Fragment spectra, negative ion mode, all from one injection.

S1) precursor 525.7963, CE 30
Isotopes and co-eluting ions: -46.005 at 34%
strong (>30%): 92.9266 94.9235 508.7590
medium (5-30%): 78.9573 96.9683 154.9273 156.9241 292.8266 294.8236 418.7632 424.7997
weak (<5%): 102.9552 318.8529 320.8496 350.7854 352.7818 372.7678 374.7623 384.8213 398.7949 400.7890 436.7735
Reads as inorganic or metal-containing ion. Estimated probability 0.65. tR 1.1 min.

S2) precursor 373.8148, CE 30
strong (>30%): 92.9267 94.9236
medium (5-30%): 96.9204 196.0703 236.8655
Reads as inorganic or metal-containing ion. Estimated probability 0.65. tR 1.1 min.

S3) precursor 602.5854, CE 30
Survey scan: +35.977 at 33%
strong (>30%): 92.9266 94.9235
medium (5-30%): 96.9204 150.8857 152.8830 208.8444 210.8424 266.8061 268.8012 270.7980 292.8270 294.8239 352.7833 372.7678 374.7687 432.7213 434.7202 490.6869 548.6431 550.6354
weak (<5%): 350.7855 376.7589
Reads as inorganic or metal-containing ion. Estimated probability 0.80. tR 1.2 min.

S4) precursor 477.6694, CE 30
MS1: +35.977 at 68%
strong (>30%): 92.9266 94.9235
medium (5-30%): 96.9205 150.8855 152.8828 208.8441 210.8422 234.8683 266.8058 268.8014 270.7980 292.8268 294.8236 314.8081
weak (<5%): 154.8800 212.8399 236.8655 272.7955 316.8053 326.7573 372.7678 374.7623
Reads as inorganic or metal-containing ion. Estimated probability 0.65. tR 1.2 min.

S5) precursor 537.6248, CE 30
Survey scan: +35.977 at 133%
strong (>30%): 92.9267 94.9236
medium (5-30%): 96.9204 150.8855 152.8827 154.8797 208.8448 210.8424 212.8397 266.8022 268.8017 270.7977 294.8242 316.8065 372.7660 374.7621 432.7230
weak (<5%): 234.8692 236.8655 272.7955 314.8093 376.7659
Reads as inorganic or metal-containing ion. Estimated probability 0.65. tR 1.2 min.

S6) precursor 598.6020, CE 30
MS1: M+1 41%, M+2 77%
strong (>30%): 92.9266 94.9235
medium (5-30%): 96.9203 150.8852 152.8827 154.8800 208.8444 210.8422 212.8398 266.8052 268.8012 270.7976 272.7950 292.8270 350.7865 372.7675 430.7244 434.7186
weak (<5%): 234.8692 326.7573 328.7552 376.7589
Reads as inorganic or metal-containing ion. Estimated probability 0.65. tR 1.2 min.

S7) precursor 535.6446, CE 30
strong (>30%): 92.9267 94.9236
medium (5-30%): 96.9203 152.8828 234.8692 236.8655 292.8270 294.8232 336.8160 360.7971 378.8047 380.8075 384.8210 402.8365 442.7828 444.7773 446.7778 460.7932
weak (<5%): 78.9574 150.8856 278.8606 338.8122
Reads as inorganic or metal-containing ion. Estimated probability 0.65. The spectrum may be mixed. tR 1.2 min.

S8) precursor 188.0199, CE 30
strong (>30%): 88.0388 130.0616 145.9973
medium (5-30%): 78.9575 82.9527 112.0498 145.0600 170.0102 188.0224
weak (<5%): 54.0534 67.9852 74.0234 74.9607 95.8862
Ion formula probably C6H6NO6-. Much of the strong signal is not assigned to this ion. tR 1.3 min.

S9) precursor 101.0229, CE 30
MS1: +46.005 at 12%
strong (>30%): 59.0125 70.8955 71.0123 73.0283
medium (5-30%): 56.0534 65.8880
Ion C4H5O3-, likely [M-H]- of C4H6O3; structure open. Estimated probability 0.80. tR 1.4 min.
Assigned peaks: 73.0283: C3H5O2- (loss of CO); 71.0123: C3H3O2- (loss of CH2O); 59.0125: C2H3O2- (loss of C2H2O)
Structure candidates for C4H6O3 [M-H]-, most likely first: C=C(O)C(=O)CO (in silico) 5%; 4-hydroxy-2-oxobutanal, O=CC(=O)CCO 5%; 2-hydroxy-1-(oxiran-2-yl)ethanone, O=C(CO)C1CO1 4%; none of these 86%

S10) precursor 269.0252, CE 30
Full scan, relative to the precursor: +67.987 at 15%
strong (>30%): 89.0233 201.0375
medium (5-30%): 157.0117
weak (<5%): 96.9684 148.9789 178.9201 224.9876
Formula candidates: C8H14O6PS-, score 0.34. tR 1.7 min.

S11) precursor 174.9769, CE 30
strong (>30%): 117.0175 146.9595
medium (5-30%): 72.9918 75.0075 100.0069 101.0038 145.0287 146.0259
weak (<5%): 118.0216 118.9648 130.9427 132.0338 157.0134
Unknown. tR 2.2 min.

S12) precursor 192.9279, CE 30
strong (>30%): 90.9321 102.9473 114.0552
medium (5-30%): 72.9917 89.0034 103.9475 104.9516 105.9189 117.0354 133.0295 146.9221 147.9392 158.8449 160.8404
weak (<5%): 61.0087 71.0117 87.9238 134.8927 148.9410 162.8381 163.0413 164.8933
Reads as inorganic or metal-containing ion. Estimated probability 0.80. tR 3.0 min.

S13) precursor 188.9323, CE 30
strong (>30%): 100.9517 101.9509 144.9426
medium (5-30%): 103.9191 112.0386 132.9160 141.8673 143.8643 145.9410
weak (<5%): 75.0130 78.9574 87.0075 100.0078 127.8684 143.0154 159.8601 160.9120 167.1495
Reads as inorganic or metal-containing ion. Estimated probability 0.80. tR 3.0 min.

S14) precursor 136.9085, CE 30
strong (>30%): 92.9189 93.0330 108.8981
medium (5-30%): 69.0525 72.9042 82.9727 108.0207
Reads as inorganic or metal-containing ion. Estimated probability 0.80. tR 3.1 min.

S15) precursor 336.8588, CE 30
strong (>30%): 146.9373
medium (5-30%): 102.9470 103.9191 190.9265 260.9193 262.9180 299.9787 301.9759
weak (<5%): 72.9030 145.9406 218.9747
Reads as inorganic or metal-containing ion. Estimated probability 0.80. tR 3.1 min.

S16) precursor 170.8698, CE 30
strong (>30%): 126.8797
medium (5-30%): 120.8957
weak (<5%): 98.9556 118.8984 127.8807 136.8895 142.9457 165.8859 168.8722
Reads as inorganic or metal-containing ion. Estimated probability 0.80. tR 3.1 min.

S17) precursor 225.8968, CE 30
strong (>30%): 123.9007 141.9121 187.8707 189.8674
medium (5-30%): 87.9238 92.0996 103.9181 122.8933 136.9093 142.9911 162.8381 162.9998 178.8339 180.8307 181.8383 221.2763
Reads as inorganic or metal-containing ion. Estimated probability 0.80. tR 3.2 min.

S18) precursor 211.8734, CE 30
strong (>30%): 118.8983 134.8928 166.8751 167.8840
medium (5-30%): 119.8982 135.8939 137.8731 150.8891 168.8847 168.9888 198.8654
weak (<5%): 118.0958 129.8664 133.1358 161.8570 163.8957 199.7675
Reads as inorganic or metal-containing ion. Estimated probability 0.80. tR 3.2 min.

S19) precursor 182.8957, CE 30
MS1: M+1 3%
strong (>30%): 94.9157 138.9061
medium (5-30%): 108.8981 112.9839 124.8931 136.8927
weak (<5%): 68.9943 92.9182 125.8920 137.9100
Reads as inorganic or metal-containing ion. Estimated probability 0.80. tR 3.2 min.

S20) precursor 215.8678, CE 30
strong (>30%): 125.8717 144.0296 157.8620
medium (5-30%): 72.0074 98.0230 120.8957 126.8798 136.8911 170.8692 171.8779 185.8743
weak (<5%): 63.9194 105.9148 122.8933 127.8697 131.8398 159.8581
Reads as inorganic or metal-containing ion. Estimated probability 0.65. tR 3.3 min.

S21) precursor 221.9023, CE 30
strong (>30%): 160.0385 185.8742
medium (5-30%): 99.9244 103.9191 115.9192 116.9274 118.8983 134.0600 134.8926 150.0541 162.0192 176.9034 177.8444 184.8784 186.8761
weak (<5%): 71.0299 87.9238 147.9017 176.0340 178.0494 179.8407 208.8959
Reads as inorganic or metal-containing ion. Estimated probability 0.80. tR 3.4 min.

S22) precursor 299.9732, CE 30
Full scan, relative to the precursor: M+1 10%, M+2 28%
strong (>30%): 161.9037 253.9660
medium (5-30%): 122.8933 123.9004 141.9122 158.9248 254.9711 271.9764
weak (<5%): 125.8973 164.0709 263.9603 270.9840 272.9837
Reads as inorganic or metal-containing ion. Estimated probability 0.80. tR 3.8 min.

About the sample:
Species: Homo sapiens
Acquired on: Agilent 6545 QTOF
This injection: strain: MDA-MB-231; genotype: KDM2B knockdown (shKDM2B); material: breast cancer cells; extract: 80% methanol; chromatography: Reversed phase; Agilent InfityLab Poroshell 120 SB-C18 (100 x 2.1mm, 2.7um)
Data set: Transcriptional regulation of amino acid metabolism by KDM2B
